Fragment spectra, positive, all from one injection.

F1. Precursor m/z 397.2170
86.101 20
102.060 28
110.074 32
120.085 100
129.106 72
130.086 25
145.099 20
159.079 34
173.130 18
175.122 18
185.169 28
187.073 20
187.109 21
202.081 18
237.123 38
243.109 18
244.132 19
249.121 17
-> Tentative composition C19H34NaO7+. The call may need more than this one scan. Much of the strong signal is not assigned to this ion. Retention 160 s.

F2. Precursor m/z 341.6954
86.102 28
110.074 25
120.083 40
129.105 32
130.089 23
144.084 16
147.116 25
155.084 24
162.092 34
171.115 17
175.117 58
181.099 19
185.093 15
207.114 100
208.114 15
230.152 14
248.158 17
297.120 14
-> Unassigned. Retention 160 s.

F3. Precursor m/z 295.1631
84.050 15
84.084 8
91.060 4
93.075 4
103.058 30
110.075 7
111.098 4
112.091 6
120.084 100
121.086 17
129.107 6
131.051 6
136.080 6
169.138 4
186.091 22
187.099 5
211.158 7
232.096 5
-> Ion C15H23N2O4+, likely [M+H]+ of C15H22N2O4; structure open. Much of the strong signal is not assigned to this ion. Retention 161 s.

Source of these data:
Organism: Mus musculus
Mass spectrometer: maXis 4G
Study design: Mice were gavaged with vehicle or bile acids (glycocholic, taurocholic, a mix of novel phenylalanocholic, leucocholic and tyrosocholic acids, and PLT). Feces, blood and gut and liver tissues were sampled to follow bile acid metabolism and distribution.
Treatment: PLT bile acid gavage
Material: jejunum
Extract: methanol-water (7:3)
Title: Bile acids gavage experiment
